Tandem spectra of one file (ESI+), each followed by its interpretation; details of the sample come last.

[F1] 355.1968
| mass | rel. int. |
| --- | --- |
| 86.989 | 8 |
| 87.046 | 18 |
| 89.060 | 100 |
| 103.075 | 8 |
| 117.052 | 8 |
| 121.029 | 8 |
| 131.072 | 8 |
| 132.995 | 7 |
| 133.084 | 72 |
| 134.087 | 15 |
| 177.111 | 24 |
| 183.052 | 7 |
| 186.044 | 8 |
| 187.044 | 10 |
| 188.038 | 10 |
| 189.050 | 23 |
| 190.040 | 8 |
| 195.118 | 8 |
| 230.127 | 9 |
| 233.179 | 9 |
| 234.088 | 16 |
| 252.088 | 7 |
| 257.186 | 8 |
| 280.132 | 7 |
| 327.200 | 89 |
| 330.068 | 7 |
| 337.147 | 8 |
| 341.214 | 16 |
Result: Ion C15H31O9+, likely [M+H]+ of C15H30O9; structure open. Estimated probability 0.75. It comes off at 2.6 min.
Ranked candidates for C15H30O9 [M+H]+: O=C(O)CCOCCOCCOCCOCCOCCOCCO: 39%; COC(=O)COCCOCCOCCOCCOCCOCCO: 12%; something else: 49%
Annotated peaks: 89.060: C4H9O2+; 103.075: C5H11O2+; 121.029: C7H5O2+; 187.044: C4H11O8+; 327.200: C14H31O8+ (loss of CO)

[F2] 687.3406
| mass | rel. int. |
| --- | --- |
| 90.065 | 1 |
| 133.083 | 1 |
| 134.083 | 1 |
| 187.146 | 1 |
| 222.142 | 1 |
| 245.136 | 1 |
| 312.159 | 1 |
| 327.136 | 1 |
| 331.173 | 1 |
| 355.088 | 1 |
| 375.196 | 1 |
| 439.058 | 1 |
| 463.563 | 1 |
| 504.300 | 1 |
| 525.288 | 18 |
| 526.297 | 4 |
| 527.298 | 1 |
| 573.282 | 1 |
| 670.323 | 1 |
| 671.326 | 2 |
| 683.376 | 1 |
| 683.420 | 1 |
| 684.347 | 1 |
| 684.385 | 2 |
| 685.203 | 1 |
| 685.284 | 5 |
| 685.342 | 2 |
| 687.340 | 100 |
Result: Ion C28H56NaO17+, likely [M+Na]+ of C28H56O17; structure open. A better scan would help confirm this. Estimated probability 0.73. It comes off at 2.6 min.
Ranked candidates for C28H56O17 [M+Na]+: OCCOCCOCCOCCOCCOCCOCCOCCOCCOCCOCCOC1OC(CO)C(O)C(O)C1O (in silico): 13%; something else: 87%
Annotated peaks: 245.136: C10H22NaO5+; 355.088: C12H19O12+; 525.288: C22H46NaO12+; 687.340: precursor

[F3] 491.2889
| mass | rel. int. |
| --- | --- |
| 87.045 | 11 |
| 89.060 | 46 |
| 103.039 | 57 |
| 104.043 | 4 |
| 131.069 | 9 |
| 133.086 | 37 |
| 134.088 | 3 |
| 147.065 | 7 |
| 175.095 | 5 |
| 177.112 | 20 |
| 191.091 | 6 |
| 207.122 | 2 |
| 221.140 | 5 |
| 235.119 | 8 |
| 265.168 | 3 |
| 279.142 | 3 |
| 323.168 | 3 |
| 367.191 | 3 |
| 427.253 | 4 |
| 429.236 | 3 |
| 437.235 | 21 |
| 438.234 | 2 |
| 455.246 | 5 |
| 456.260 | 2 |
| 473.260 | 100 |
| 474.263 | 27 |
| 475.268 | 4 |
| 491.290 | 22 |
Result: Tentative composition C28H44O5P+. The call may need more than this one scan. It comes off at 2.7 min.

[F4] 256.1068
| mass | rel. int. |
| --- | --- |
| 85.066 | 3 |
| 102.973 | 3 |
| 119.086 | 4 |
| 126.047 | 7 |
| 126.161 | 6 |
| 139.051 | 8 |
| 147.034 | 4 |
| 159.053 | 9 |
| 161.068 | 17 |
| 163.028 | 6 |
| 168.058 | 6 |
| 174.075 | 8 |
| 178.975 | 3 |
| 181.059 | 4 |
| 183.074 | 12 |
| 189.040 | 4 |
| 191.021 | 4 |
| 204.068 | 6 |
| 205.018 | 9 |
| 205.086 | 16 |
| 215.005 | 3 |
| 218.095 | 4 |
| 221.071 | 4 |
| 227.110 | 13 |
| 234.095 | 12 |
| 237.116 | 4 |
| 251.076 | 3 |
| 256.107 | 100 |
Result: Fragments with one fitting formula: 119.086 C9H11+. It comes off at 2.7 min.

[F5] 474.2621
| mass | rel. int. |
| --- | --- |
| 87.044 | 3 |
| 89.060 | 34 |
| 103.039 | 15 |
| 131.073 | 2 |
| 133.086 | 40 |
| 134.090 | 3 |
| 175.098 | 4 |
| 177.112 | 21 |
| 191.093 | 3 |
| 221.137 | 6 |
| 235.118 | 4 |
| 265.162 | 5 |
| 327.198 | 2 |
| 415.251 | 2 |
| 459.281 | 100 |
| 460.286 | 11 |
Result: Fragments with one fitting formula: 103.039 C4H7O3+, 89.060 C4H9O2+. It comes off at 2.7 min.

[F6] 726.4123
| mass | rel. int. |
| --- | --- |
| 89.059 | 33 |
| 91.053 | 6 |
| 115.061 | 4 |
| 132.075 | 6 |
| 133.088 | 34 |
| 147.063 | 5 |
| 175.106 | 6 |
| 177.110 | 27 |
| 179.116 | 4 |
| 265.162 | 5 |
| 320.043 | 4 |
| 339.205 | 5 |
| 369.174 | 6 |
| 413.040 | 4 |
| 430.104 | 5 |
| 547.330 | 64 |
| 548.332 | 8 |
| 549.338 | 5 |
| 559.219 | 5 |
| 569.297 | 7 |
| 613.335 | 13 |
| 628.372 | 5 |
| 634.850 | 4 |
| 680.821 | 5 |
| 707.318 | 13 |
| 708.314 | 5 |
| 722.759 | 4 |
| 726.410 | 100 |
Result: Composition C30H64NO18+; not identified further. Class: Organooxygen compounds. A better scan would help confirm this. Estimated probability 0.91. It comes off at 2.7 min.
Annotated peaks: 89.059: C4H9O2+; 369.174: C15H29O10+; 430.104: C10H24NO17+; 547.330: C24H51O13+; 726.410: precursor

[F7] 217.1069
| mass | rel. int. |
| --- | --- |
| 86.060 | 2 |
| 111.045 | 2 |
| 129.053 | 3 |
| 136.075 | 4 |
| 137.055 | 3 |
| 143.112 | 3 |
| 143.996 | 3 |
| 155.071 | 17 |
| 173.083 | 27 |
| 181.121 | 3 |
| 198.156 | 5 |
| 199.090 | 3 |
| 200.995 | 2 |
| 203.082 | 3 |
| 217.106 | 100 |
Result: Composition C10H17O5+; not identified further. A better scan would help confirm this. It comes off at 2.8 min.

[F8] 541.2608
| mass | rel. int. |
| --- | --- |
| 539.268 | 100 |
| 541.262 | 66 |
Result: Tentative composition C22H46KO12+. Another ion of the same compound would help confirm this. Some main peaks are unassigned, so the spectrum may be mixed. It comes off at 2.8 min.

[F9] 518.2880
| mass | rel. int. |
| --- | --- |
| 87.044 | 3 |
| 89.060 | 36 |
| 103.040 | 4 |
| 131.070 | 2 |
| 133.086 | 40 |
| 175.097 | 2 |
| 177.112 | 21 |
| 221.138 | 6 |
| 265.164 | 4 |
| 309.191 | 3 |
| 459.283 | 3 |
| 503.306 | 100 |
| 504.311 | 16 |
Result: Fragments with one fitting formula: 89.060 C4H9O2+. It comes off at 2.8 min.

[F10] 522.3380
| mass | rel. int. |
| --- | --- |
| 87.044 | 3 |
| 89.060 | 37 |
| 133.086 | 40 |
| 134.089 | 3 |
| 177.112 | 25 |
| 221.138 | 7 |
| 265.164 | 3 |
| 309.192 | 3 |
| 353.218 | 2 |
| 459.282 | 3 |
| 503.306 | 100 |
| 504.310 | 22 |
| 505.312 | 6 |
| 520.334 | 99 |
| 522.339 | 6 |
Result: Fragments with one fitting formula: 89.060 C4H9O2+. It comes off at 2.8 min.

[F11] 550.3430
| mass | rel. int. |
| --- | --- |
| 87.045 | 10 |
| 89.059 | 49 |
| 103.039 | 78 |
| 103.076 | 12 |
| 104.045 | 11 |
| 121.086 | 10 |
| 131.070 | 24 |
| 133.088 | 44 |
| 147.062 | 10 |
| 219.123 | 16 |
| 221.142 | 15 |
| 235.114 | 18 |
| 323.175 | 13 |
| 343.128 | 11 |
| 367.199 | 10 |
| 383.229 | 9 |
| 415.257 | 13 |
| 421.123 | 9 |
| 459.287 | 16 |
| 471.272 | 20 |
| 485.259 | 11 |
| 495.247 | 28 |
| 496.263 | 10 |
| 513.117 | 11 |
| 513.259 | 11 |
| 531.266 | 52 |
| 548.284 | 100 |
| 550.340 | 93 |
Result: Tentative composition C23H52NO13+. It comes off at 2.8 min.

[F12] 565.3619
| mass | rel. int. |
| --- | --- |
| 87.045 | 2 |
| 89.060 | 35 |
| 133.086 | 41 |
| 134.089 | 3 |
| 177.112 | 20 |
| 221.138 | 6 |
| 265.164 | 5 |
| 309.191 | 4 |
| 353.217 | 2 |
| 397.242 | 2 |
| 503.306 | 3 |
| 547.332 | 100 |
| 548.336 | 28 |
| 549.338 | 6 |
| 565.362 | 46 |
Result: Fragments with one fitting formula: 89.060 C4H9O2+. It comes off at 2.9 min.

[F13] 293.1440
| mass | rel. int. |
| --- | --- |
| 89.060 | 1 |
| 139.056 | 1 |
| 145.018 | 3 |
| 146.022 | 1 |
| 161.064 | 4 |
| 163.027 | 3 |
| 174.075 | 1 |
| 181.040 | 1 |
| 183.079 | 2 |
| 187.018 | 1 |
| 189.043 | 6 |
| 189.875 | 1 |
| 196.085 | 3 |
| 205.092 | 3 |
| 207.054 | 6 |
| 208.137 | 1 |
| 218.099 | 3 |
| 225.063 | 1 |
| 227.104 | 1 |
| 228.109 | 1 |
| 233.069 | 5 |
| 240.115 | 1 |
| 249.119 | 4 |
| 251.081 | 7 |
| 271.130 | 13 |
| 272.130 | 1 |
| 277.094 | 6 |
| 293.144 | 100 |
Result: Reads as calcium adduct ion (CaC15H25O3+). Estimated probability 0.55. It comes off at 2.9 min.

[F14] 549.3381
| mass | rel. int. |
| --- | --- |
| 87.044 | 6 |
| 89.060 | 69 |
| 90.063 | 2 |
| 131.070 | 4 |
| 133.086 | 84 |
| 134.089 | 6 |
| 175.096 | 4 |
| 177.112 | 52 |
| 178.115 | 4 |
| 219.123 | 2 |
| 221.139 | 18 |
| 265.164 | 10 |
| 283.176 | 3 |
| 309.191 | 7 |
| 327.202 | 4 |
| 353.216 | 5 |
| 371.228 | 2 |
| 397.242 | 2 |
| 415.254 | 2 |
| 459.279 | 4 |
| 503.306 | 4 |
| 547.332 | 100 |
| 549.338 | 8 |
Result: Fragments with one fitting formula: 89.060 C4H9O2+, 87.044 C4H7O2+. It comes off at 2.9 min.

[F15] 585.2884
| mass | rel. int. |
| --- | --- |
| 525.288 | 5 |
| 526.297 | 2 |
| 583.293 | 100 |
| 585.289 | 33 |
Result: Tentative composition C24H50KO13+. A better scan would help confirm this. Some main peaks are unassigned, so the spectrum may be mixed. It comes off at 2.9 min.

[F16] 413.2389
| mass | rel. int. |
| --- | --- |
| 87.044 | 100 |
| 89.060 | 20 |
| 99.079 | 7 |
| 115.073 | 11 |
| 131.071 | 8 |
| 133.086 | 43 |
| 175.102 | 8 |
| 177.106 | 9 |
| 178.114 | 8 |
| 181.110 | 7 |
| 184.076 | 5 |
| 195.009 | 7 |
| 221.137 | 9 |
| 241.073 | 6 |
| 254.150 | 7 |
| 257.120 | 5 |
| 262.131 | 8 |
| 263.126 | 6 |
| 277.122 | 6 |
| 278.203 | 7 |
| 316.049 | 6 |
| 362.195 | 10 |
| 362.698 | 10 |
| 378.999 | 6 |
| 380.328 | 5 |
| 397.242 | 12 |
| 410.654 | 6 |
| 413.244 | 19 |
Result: Tentative composition C18H37O10+. Estimated probability 0.87. It comes off at 2.9 min.
Annotated peaks: 87.044: C4H7O2+; 89.060: C4H9O2+; 131.071: C6H11O3+; 221.137: C10H21O5+

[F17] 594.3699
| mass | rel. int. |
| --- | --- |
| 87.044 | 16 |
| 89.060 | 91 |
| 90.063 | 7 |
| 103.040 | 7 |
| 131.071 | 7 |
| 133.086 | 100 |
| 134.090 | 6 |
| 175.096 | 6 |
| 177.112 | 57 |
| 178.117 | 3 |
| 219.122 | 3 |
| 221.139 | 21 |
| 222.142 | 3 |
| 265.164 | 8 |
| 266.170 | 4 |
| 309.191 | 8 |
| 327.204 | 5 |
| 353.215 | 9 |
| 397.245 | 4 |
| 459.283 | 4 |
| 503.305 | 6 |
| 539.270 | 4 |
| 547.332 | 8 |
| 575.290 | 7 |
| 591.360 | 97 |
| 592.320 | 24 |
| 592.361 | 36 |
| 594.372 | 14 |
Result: Ion C25H56NO14+, likely [M+NH4]+ of C25H52O14; structure open. Class: Organooxygen compounds. Estimated probability 0.89. It comes off at 2.9 min.
Ranked candidates for C25H52O14 [M+NH4]+: OCCOCCOCCOCCOCCOCCOCCOCCOCCOCCOCCOCCOCO (in silico): 8%; OCCOCCOCCOCCOCCOCCOCCOCCOCCOCCOCCOCC(O)CO (in silico): 5%; something else: 87%
Annotated peaks: 87.044: C4H7O2+; 89.060: C4H9O2+; 175.096: C8H15O4+; 221.139: C10H21O5+; 265.164: C12H25O6+; 309.191: C14H29O7+; 503.305: C22H47O12+ (loss of C3H9NO2); 547.332: C24H51O13+ (loss of CH5NO); 594.372: precursor

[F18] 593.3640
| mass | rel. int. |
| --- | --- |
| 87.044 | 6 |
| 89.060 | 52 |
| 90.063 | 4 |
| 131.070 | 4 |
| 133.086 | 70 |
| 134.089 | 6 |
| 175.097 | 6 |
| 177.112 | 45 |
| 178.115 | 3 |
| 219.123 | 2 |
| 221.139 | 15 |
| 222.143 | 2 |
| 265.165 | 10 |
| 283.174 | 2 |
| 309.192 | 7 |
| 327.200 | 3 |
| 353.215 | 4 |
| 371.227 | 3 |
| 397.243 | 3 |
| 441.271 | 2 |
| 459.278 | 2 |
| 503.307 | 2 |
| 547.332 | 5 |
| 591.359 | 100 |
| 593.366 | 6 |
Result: Fragments with one fitting formula: 89.060 C4H9O2+, 87.044 C4H7O2+. It comes off at 2.9 min.

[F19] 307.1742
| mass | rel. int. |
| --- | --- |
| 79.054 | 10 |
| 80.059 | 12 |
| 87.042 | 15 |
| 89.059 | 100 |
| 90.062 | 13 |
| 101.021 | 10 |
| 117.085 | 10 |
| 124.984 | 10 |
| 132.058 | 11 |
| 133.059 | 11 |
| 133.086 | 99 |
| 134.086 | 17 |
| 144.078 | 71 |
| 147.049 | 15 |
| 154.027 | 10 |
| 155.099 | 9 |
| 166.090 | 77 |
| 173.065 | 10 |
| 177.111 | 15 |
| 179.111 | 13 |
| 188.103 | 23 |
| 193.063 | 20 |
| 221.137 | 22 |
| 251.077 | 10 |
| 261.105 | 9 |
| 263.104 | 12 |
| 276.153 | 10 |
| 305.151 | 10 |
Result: Fragments with one fitting formula: 89.059 C4H9O2+, 79.054 C6H7+. It comes off at 2.9 min.

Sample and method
Organism or sample type: Homo sapiens
MS platform: maXis
Preparation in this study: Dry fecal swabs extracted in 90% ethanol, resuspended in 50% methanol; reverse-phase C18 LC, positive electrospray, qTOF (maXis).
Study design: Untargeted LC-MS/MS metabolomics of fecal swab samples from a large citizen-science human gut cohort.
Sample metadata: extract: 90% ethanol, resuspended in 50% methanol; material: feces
Dataset: AmericanGut3K dataset
Keywords: Fecal
Repository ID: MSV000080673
